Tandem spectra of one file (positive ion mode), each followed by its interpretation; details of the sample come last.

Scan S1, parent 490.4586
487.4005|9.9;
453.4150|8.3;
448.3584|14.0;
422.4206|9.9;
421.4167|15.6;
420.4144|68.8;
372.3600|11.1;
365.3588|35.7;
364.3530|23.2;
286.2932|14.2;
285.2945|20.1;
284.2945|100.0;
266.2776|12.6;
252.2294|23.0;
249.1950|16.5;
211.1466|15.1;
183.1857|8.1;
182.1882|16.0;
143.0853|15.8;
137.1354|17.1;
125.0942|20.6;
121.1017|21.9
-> Small ions: 143.0853 C11H11+, 121.1017 C9H13+. Eluted at 9.2 min.

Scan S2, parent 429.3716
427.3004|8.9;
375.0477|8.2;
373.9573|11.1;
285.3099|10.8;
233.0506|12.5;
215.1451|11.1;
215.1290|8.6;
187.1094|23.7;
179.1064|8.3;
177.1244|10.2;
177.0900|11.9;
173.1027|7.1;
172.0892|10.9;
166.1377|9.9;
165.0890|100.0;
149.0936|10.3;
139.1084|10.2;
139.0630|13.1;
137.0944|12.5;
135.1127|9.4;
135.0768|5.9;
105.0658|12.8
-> Tentative composition C29H49O2+. Much of the strong signal is not assigned to this ion. Eluted at 9.2 min.

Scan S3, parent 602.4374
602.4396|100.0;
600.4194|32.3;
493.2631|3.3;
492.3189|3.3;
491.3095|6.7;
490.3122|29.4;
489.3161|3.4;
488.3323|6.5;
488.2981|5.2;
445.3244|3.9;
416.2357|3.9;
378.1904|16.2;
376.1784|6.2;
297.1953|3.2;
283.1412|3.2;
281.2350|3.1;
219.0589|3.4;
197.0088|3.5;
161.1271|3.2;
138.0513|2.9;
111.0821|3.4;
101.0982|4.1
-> Tentative composition C34H61NNaO6+. Estimated probability 0.54. Eluted at 8.9 min.
Annotated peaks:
- 602.4396 = C34H61NNaO6+ precursor
- 490.3122 = C26H45NNaO6+
- 489.3161 = C27H46NaO6+
- 488.3323 = C27H47NNaO5+
- 488.2981 = C26H43NNaO6+
- 445.3244 = C26H46NaO4+
- 378.1904 = C18H29NNaO6+
- 197.0088 = C8H5O6+
- 138.0513 = C5H9NNaO2+

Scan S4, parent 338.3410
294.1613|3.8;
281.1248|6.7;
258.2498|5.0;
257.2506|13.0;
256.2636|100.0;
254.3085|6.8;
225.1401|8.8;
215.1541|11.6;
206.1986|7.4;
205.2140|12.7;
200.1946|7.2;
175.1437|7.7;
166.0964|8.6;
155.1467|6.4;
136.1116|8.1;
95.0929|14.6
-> Tentative composition C22H44NO+. Estimated probability 0.73. Eluted at 9.0 min.
Ranked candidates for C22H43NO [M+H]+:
- 0.15 N-cyclohexylhexadecanamide, CCCCCCCCCCCCCCCC(=O)NC1CCCCC1
- 0.85 not listed
Annotated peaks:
- 256.2636 = C16H34NO+ (loss of C6H10)
- 136.1116 = C9H14N+

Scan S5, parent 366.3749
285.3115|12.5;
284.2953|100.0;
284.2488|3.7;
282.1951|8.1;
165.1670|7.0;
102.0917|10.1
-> Tentatively N-cyclohexyloctadecanamide, CCCCCCCCCCCCCCCCCC(=O)NC1CCCCC1 or a related isomer (C24H47NO, [M+H]+). This scan alone may not settle the call. Estimated probability 0.65. Eluted at 9.5 min.
Ranked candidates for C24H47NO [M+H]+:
- 0.65 N-cyclohexyloctadecanamide, CCCCCCCCCCCCCCCCCC(=O)NC1CCCCC1
- 0.35 not listed
Annotated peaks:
- 284.2953 = C18H38NO+ (loss of C6H10)
- 102.0917 = C5H12NO+

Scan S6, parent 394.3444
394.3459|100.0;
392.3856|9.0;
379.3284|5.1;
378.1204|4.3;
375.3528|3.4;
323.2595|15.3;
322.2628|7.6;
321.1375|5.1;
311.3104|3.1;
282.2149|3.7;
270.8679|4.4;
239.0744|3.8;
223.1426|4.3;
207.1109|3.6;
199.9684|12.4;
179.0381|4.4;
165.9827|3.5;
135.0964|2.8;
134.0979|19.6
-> The ion is C28H44N+. This scan alone may not settle the call. Eluted at 9.1 min.

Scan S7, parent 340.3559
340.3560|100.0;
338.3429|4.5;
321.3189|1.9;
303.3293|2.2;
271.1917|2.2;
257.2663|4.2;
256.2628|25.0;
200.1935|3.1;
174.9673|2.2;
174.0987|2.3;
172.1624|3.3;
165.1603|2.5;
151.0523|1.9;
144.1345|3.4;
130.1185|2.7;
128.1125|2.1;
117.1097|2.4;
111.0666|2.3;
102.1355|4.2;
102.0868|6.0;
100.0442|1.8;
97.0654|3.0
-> Likely formula C22H45NO ([M+H]+, ion C22H46NO+). Eluted at 8.9 min.

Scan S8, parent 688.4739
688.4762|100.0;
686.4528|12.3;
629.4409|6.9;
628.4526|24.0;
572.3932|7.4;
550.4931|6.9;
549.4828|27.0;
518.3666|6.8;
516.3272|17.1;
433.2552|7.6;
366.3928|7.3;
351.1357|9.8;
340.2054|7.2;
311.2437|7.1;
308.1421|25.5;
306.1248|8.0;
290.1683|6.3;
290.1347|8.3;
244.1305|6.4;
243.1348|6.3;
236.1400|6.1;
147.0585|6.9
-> Mass differences fit C2H4O2 to 628.4526. Eluted at 8.9 min.

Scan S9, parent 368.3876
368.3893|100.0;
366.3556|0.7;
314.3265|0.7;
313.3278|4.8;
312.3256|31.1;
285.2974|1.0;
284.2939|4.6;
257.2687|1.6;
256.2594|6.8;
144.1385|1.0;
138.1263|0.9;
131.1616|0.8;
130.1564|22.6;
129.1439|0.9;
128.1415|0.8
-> Likely formula C24H49NO ([M+H]+, ion C24H50NO+). This scan alone may not settle the call. Estimated probability 0.75. Eluted at 9.3 min.
Ranked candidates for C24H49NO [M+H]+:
- 0.30 N-hexyloctadecanamide, CCCCCCCCCCCCCCCCCC(=O)NCCCCCC
- 0.04 N-butylicosanamide, CCCCCCCCCCCCCCCCCCCC(=O)NCCCC
- 0.03 N-(3,3-dimethylbutyl)octadecanamide, CCCCCCCCCCCCCCCCCC(=O)NCCC(C)(C)C
- 0.63 not listed
Annotated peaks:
- 368.3893 = C24H50NO+ precursor
- 312.3256 = C20H42NO+ (loss of C4H8)
- 284.2939 = C18H38NO+ (loss of C6H12)

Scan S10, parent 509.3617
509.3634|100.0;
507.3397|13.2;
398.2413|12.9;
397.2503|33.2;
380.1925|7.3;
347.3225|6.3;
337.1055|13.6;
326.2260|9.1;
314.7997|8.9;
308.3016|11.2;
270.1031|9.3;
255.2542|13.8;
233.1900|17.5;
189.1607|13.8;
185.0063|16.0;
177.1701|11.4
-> Tentative composition C31H50NaO4+. This ion alone may not settle the call. Eluted at 9.1 min.

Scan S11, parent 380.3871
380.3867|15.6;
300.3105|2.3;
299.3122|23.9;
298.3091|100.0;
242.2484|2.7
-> Likely formula C25H49NO ([M+H]+, ion C25H50NO+). Estimated probability 0.73. Eluted at 9.1 min.
Annotated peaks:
- 380.3867 = C25H50NO+ precursor
- 298.3091 = C19H40NO+ (loss of C6H10)

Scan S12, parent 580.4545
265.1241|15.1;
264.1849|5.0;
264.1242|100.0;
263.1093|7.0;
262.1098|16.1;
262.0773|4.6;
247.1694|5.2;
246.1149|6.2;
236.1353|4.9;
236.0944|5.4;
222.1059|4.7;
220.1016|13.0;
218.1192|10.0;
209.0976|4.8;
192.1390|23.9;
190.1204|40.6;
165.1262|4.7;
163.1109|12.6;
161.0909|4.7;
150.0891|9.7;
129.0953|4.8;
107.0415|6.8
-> Tentative composition C34H62NO6+. This ion alone may not settle the call. Estimated probability 0.74. Eluted at 8.9 min.
Annotated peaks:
- 264.1242 = C14H18NO4+
- 247.1694 = C16H23O2+
- 192.1390 = C12H18NO+
- 165.1262 = C11H17O+
- 163.1109 = C11H15O+

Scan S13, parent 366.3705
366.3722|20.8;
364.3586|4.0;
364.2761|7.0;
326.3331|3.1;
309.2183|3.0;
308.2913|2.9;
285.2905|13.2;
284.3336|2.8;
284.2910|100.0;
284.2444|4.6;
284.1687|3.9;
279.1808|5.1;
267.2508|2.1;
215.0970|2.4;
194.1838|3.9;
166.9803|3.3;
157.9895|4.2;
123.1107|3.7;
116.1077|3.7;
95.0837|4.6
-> Tentative composition C24H48NO+. This scan alone may not settle the call. Much of the strong signal is not assigned to this ion. Eluted at 9.2 min.

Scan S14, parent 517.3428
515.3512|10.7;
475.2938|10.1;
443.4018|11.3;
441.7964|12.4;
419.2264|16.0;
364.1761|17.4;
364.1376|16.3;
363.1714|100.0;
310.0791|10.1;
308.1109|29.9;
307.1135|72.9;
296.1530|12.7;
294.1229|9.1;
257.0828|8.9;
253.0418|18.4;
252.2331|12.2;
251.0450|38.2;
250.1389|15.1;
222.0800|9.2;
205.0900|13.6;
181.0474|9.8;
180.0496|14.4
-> The ion is C31H50O4P+. This scan alone may not settle the call. Much of the strong signal is not assigned to this ion. Eluted at 8.9 min.

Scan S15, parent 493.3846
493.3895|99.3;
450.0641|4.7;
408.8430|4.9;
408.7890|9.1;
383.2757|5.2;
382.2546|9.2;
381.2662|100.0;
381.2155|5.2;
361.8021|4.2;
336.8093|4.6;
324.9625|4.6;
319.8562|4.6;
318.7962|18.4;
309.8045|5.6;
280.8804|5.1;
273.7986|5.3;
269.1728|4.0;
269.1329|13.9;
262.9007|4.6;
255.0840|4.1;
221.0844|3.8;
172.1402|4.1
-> Tentative composition C28H54NaO5+. This scan alone may not settle the call. Much of the strong signal is not assigned to this ion. Eluted at 9.5 min.

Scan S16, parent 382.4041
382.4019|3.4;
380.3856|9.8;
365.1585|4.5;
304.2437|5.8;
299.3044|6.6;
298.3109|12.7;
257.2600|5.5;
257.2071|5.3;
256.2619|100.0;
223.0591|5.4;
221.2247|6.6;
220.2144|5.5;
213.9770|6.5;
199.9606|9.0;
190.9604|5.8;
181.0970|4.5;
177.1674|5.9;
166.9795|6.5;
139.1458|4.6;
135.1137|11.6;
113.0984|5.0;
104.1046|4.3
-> Tentative composition C25H52NO+. Estimated probability 0.81. Eluted at 9.1 min.
Ranked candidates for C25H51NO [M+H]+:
- 0.14 N-(7-methyloctyl)hexadecanamide, CCCCCCCCCCCCCCCC(=O)NCCCCCCC(C)C
- 0.08 N-nonylhexadecanamide, CCCCCCCCCCCCCCCC(=O)NCCCCCCCCC
- 0.78 not listed
Annotated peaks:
- 382.4019 = C25H52NO+ precursor
- 298.3109 = C19H40NO+ (loss of C6H12)
- 256.2619 = C16H34NO+

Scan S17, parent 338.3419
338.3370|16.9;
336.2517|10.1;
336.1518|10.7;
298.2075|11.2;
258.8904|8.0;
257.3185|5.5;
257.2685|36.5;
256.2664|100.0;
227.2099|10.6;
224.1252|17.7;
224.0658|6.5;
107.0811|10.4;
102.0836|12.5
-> The ion is C22H44NO+. This scan alone may not settle the call. Much of the strong signal is not assigned to this ion. Eluted at 9.4 min.

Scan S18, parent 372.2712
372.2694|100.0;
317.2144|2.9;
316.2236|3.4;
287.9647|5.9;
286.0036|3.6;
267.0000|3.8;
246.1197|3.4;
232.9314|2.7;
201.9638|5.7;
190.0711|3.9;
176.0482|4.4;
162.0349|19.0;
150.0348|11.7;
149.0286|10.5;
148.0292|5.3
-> Tentative composition C24H38NS+. Eluted at 9.4 min.

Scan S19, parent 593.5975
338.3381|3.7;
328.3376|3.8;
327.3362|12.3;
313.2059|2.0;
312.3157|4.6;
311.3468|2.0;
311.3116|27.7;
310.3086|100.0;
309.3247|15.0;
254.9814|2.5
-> Tentative composition C38H77N2O2+. This scan alone may not settle the call. Estimated probability 0.82. Eluted at 9.6 min.
Ranked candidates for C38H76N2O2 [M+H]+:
- 0.31 CCCCCCCCCCCCCCCCCC(=O)NCCNC(=O)CCCCCCCCCCCCCCCCC
- 0.05 CC(C)CCCCCCCCCCCCCCC(=O)NCCNC(=O)CCCCCCCCCCCCCCC(C)C
- 0.64 not listed
Annotated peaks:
- 327.3362 = C20H43N2O+
- 310.3086 = C20H40NO+
- 309.3247 = C20H41N2+

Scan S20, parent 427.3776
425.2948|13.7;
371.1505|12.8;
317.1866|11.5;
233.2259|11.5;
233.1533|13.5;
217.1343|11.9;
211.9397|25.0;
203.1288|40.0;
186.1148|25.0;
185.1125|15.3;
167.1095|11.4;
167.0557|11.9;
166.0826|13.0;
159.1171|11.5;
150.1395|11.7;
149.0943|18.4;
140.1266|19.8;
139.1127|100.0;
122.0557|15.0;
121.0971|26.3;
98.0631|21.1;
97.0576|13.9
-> Likely formula C26H50O4 ([M+H]+, ion C26H51O4+). Much of the strong signal is not assigned to this ion. Eluted at 9.2 min.

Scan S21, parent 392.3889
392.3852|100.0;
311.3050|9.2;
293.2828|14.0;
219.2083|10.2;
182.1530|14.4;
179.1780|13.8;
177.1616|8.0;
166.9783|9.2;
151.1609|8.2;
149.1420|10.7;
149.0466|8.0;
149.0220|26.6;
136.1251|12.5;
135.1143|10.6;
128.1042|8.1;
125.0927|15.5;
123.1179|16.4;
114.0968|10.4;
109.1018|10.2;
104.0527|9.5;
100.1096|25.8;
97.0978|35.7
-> Tentative composition C26H50NO+. This scan alone may not settle the call. Eluted at 8.9 min.

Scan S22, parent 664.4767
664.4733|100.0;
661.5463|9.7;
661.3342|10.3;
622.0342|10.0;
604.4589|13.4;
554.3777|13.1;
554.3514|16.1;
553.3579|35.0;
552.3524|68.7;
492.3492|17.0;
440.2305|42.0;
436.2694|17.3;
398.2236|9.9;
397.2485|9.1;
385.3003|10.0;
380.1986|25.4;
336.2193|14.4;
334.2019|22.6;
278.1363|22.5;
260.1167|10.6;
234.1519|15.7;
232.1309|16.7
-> Mass differences fit C2H4O2 to 604.4589. Eluted at 9.1 min.

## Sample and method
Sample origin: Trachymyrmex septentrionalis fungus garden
Mass spectrometer: maXis
Preparation in this study: Fungus garden extracted with DCM:MeOH 2:1; UPLC on Kinetex 1.7 um C18 column (50x2.1 mm) with maXis Q-TOF (Bruker) ESI MS/MS.
Material: fungus garden
Method: C18 UHPLC, maXis Q-TOF ESI
Extract: DCM:MeOH 2:1
Dataset: 20180213 NSF FGA metadata MassIVE
